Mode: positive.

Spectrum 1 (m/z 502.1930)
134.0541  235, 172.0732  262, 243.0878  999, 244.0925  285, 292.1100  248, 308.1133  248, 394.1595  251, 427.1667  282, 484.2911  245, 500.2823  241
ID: [2M+NH4]+ of C12H10N4O2; best candidate, uncertain: lumichrome, Cc1cc2nc3[nH]c(=O)[nH]c(=O)c3nc2cc1C. Another ion of the same compound would help confirm this. RT = 590 s

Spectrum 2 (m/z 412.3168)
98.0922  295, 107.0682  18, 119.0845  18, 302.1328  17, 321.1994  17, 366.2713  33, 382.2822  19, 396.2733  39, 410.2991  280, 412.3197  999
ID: Mass differences fit C2H6O to 366.2713. Fragments with one fitting formula: 107.0682 C4H11O3+. RT = 620 s

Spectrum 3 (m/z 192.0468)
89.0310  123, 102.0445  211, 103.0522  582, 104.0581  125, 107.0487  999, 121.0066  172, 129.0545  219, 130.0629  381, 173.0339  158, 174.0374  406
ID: Formula candidates: C10H10NOS+ (60% of fragment height). If right, neutral C10H9NOS, [M+H]+. Under C10H10NOS+: assigned ions: 174.0374 C10H8NS+, 130.0629 C9H8N+, 107.0487 C7H7O+, 103.0522 C8H7+. RT = 673 s

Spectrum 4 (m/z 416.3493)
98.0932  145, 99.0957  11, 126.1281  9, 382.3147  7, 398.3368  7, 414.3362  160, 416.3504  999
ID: Assigned ions: 398.3368 C27H44NO+, 126.1281 C8H16N+. The ion is C27H46NO2+. RT = 662 s

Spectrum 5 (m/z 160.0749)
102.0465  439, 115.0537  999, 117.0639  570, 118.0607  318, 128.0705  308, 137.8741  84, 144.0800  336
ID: Best ion formula, uncertain: C10H10NO+. RT = 636 s

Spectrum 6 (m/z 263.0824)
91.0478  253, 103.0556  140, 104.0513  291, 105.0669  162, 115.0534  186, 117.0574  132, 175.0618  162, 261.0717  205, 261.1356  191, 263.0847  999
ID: Unassigned. RT = 626 s

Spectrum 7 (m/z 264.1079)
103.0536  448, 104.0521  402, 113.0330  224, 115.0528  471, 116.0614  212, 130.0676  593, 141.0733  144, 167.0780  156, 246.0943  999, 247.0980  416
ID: Formula candidates: C11H22NO2S2+ (63% of fragment height). Mass differences fit H2O to 246.0943. RT = 637 s

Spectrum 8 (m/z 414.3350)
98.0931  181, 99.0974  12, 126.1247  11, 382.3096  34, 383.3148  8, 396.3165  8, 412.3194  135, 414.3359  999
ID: C27H44NO2+; most likely C27H43NO2 as [M+H]+. No structure assigned. RT = 702 s

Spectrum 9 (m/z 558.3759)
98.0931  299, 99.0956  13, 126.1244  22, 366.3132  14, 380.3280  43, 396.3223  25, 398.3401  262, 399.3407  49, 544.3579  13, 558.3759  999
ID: Fragments: 544.3579 C32H50NO6+, 398.3401 C27H44NO+, 396.3223 C27H42NO+, 380.3280 C27H42N+, 366.3132 C26H40N+. C33H52NO6+; most likely C33H51NO6 as [M+H]+. No structure assigned. RT = 656 s

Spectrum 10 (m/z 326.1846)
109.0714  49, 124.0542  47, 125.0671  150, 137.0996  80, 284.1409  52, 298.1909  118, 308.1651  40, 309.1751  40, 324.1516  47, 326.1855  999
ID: Not annotated. RT = 624 s

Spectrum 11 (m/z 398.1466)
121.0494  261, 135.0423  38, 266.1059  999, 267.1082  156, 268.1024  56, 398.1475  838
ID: C16H24N5O5S+; most likely C16H23N5O5S as [M+H]+. No structure assigned. RT = 595 s.
Structure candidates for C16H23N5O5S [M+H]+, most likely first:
  0.15 2-Methylthioribosyl-trans-zeatin, CSc1nc(NCC=C(C)CO)c2ncn(C3OC(CO)C(O)C3O)c2n1
  0.11 CSc1nc(NC(O)C=C(C)C)c2ncn(C3OC(CO)C(O)C3O)c2n1
  0.74 other

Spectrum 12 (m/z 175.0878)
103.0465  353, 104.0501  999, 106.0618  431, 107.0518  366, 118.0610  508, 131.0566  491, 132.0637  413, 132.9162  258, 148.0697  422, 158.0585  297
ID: Unassigned. RT = 579 s

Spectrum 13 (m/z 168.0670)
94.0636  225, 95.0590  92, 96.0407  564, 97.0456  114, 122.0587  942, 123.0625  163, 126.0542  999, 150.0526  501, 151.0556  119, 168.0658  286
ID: Fragment formulas: 150.0526 C8H8NO2+, 126.0542 C6H8NO2+, 122.0587 C7H8NO+, 94.0636 C6H8N+. Best ion formula, uncertain: C8H10NO3+. RT = 723 s

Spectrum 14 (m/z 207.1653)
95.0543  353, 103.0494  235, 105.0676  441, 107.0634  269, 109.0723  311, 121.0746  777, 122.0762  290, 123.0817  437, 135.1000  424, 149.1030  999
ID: Unassigned. RT = 652 s

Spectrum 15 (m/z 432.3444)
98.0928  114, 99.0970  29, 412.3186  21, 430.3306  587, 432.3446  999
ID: Formula candidates: C22H46N3O5+ (42% of fragment height). RT = 618 s

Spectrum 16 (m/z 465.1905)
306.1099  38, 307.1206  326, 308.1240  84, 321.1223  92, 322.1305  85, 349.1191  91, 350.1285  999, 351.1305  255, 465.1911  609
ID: Likely metal adduct ion. RT = 623 s

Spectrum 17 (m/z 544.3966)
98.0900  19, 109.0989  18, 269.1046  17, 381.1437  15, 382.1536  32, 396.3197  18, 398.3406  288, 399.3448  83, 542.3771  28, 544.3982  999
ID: Formula candidates: C33H54NO5+ (52% of fragment height). Mass differences fit C6H10O4 to 398.3406. RT = 722 s

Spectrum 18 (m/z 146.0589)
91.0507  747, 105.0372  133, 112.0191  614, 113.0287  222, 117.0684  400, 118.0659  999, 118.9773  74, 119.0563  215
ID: Best ion formula, uncertain: C9H8NO+. Some main peaks are unassigned, so the spectrum may be mixed. RT = 596 s

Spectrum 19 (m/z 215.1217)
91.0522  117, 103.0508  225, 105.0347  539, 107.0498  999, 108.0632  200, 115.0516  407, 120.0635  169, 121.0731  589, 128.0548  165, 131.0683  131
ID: Fragments with one fitting formula: 108.0632 C3H10NO3+. RT = 644 s

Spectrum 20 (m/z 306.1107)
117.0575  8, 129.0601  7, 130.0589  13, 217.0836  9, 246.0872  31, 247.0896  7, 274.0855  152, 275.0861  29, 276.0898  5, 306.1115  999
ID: Peaks explained: 274.0855 C18H12NO2+, 217.0836 C13H13O3+. Best ion formula, uncertain: C19H16NO3+. RT = 665 s

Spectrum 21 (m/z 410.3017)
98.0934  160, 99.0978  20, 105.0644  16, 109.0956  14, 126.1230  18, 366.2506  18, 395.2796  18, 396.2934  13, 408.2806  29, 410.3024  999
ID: Best ion formula, uncertain: C27H40NO2+. This scan alone may not settle the call. RT = 707 s

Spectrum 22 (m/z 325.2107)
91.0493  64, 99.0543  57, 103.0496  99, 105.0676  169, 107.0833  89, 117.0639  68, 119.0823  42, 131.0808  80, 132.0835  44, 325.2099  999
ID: Formula candidates: C17H29N2O4+ (76% of fragment height). Fragments with one fitting formula: 117.0639 C4H9N2O2+. RT = 582 s

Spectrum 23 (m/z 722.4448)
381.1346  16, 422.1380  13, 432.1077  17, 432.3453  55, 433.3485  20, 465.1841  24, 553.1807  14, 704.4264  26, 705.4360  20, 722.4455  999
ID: Best ion formula, uncertain: C39H64NO11+. This scan alone may not settle the call. RT = 621 s.
Structure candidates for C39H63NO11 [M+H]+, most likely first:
  0.29 beta2-Solanine, CC1CCC2C(C)C3C(CC4C5CC=C6CC(OC7OC(CO)C(O)C(OC8OC(CO)C(O)C(O)C8O)C7O)CCC6(C)C5CCC43C)N2C1
  0.04 CC1CCC2(NC1)OC1CC3C4CC=C5CC(C6(OC7OC(CO)C(O)C(O)C7O)OC(C)C(O)C(O)C6O)CCC5(C)C4CCC3(C)C1C2C
  0.67 other

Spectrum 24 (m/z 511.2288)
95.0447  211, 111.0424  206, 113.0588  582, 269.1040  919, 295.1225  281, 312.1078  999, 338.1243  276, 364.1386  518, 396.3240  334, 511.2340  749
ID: Best ion formula, uncertain: C30H31N4O4+. This scan alone may not settle the call. RT = 701 s

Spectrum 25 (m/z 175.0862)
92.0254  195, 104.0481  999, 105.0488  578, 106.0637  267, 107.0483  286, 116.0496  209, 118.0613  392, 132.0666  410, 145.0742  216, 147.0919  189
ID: Fragment formulas: 107.0483 C7H7O+, 104.0481 C7H6N+. Best ion formula, uncertain: C10H11N2O+. RT = 647 s.
Structure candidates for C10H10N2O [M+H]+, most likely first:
  0.14 6-Phenyl-2,3,4,5-tetrahydropyridazin-3-one, O=C1CCC(c2ccccc2)=NN1
  0.09 edaravone, CC1=NN(c2ccccc2)C(=O)C1
  0.77 other

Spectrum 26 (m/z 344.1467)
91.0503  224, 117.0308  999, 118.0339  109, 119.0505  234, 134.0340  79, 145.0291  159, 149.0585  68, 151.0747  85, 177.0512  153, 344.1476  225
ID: Best ion formula, uncertain: C19H22NO5+. This scan alone may not settle the call. Some main peaks are unassigned, so the spectrum may be mixed. RT = 691 s

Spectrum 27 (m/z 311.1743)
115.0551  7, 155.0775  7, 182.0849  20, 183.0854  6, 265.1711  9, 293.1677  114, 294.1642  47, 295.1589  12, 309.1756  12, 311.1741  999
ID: Best ion formula, uncertain: C19H23N2O2+. This scan alone may not settle the call. RT = 625 s

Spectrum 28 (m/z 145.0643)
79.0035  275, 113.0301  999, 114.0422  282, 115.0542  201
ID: Best ion formula, uncertain: C10H9O+. Some main peaks are unassigned, so the spectrum may be mixed. RT = 580 s

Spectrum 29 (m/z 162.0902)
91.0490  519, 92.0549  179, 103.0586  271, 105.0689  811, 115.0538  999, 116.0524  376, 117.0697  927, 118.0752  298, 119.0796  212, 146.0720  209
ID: Main product ions: 117.0697 C9H9+, 115.0538 C9H7+, 105.0689 C8H9+. Best ion formula, uncertain: C10H12NO+. RT = 652 s

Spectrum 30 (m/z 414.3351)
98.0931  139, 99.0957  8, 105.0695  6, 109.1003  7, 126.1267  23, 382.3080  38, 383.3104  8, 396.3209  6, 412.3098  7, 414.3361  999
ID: Assigned ions: 382.3080 C26H40NO+, 126.1267 C8H16N+, 109.1003 C8H13+. C27H44NO2+; most likely C27H43NO2 as [M+H]+. No structure assigned. RT = 651 s

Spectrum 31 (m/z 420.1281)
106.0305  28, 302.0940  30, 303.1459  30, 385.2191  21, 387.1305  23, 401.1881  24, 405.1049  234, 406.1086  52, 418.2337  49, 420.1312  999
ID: C16H23N5NaO5S+; most likely C16H23N5O5S as [M+Na]+. No structure assigned. Class: Purine nucleosides. Another ion of the same compound would help confirm this. RT = 598 s

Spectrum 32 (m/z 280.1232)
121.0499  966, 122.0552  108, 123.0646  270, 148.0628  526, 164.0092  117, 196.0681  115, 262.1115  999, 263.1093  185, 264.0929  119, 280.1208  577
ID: Assigned ions: 262.1115 C12H16N5S+, 121.0499 C5H5N4+. C12H18N5OS+; most likely C12H17N5OS as [M+H]+. No structure assigned. RT = 672 s.
Structure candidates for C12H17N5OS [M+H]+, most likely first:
  0.13 CSc1nc(NCC=C(C)CO)c2c(ncn2C)n1
  0.87 other

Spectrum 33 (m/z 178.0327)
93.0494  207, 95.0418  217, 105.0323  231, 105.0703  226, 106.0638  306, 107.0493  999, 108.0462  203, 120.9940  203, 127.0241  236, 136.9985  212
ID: Formula candidates: C9H8NOS+ (43% of fragment height). If right, neutral C9H7NOS, [M+H]+. Under C9H8NOS+: fragment formulas: 107.0493 C7H7O+, 106.0638 C7H8N+, 105.0323 C7H5O+. RT = 623 s

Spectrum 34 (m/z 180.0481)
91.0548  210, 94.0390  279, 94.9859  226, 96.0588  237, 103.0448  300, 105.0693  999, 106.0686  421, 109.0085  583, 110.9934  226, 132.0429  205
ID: Mass differences fit CH4S to 132.0429. RT = 712 s

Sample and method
Species: Bacillus subtilis
MS platform: micrOTOF-Q II
Run details: material: bacterial culture extract; medium: A1 liquid medium; insecticidal activity class: A; extract: ethyl acetate; method: C18 reverse phase, ESI positive, micrOTOF-Q II
Dataset: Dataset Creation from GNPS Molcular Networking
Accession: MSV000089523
